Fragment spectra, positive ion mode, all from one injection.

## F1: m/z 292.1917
101.0465	9
103.0598	10
120.0814	100	C8H10N+
127.1133	17
138.9480	7
145.0710	11
166.0873	95	C9H12NO2+
167.0931	24
169.0147	9
169.0973	12
175.0255	9
176.0457	10
189.1307	8
200.0303	9
216.0171	9
236.0153	13
265.1273	8
272.9945	11
Annotation?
[M+H]+ of C17H25NO3; probably Phe-C8:0, CCCCCCCC(=O)NC(Cc1ccccc1)C(=O)O or a near isomer. (p = 0.75). It comes off at 3.9 min.
Possible structures for C17H25NO3 [M+H]+ (probability): Phe-C8:0, CCCCCCCC(=O)NC(Cc1ccccc1)C(=O)O (0.43); not listed (0.57)

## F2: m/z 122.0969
79.0550	4	C6H7+
97.9638	4
99.9474	6
103.0574	4
105.0692	100	C8H9+
105.0910	7
106.0723	6
122.0990	16
What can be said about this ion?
The ion is C8H12N+. Likely class: Benzene and substituted derivatives. A better scan would help confirm this. (p = 0.98). It comes off at 3.6 min.

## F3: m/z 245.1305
98.0606	12	C5H8NO+
102.0538	6	C4H8NO2+
120.0801	14	C8H10N+
124.0883	11
154.0748	16
158.9731	7
169.1033	9
180.0038	7
180.1716	5
181.1004	7
199.0880	5	C12H11N2O+
204.0255	7
224.0543	12
245.1295	100	precursor
Annotation?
Tentatively cyclo(L-Phe-D-Pro), O=C1NC(Cc2ccccc2)C(=O)N2CCCC12 or a related isomer (C14H16N2O2, [M+H]+). (p = 0.63). It comes off at 4.5 min.
Possible structures for C14H16N2O2 [M+H]+ (probability): cyclo(L-Phe-D-Pro), O=C1NC(Cc2ccccc2)C(=O)N2CCCC12 (0.43); not listed (0.57)

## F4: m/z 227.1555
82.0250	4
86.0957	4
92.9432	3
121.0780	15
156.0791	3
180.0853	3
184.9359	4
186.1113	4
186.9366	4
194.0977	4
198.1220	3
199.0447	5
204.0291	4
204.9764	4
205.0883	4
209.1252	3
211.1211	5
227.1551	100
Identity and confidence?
Ion formula probably C15H19N2+. A better scan would help confirm this. It comes off at 3.9 min.

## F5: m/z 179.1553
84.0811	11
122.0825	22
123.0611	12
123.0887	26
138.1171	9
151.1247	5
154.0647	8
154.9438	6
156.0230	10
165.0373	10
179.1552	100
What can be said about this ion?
The ion is C11H19N2+. A better scan would help confirm this. It comes off at 3.7 min.

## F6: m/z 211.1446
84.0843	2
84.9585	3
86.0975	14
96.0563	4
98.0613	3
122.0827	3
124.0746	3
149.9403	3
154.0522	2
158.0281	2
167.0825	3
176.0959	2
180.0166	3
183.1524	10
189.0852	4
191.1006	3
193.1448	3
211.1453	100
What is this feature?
Ion formula probably C11H19N2O2+. It comes off at 4.5 min.

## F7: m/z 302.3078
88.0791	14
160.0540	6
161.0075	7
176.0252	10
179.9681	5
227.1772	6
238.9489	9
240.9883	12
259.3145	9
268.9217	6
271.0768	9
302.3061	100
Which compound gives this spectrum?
The ion is C18H40NO2+. A better scan would help confirm this. It comes off at 4.0 min.

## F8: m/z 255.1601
83.0878	7
111.0806	12	C7H11O+
139.0748	9	C8H11O2+
141.0273	10
149.1284	6
151.1136	7
153.0882	9
167.1412	11	C11H19O+
175.1498	7
188.9718	8
195.1095	7
195.1383	100	C12H19O2+
196.0776	6
196.1447	11
197.1496	7
205.2269	6
237.1392	11
248.0111	9
Identity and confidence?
Ion formula probably C14H23O4+. A better scan would help confirm this. (p = 0.79). It comes off at 3.4 min.

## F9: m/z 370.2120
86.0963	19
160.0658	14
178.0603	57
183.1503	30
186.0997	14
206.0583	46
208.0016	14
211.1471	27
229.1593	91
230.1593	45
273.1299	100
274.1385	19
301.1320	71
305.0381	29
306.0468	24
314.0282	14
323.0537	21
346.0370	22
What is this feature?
Fragments with one fitting formula: 86.0963 C5H12N+. No confident formula. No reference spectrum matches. It comes off at 3.4 min.

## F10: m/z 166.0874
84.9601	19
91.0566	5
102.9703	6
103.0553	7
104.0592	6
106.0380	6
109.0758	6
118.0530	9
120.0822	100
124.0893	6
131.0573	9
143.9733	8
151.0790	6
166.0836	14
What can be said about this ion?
The ion is C9H12NO2+. It comes off at 3.3 min.

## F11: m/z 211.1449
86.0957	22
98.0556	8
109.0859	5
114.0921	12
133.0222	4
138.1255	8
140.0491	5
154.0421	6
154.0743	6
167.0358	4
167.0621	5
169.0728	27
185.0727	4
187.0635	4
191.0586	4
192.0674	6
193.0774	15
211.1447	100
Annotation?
Ion formula probably C11H19N2O2+. It comes off at 3.4 min.

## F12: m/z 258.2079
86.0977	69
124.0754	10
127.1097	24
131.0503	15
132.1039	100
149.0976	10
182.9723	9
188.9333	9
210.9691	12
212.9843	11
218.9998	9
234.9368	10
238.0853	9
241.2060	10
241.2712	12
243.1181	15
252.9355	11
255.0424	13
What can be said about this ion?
C14H28NO3+; most likely C14H27NO3 as [M+H]+. No structure assigned. Some main peaks are unassigned, so the spectrum may be mixed. It comes off at 3.8 min.

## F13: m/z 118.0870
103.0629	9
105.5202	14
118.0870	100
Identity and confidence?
The ion is C5H12NO2+. A better scan would help confirm this. It comes off at 4.2 min.

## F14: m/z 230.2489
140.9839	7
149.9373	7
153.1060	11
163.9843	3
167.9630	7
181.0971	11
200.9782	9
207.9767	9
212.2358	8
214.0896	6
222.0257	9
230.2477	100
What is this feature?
Ion formula probably C14H32NO+. A better scan would help confirm this. It comes off at 3.5 min.

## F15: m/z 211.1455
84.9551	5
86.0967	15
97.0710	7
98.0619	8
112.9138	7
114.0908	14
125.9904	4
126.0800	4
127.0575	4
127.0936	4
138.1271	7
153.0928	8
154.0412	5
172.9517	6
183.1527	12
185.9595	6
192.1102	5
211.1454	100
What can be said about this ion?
Tentatively Cyclo(proline-leucine), CC(C)CC1NC(=O)C2CCCN2C1=O or a related isomer (C11H18N2O2, [M+H]+). It comes off at 3.9 min.

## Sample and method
Study organism: Escherichia coli
Acquired on: maXis 4G
Sample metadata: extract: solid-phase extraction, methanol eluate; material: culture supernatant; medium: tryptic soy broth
Data set: AMG Bloom Attack
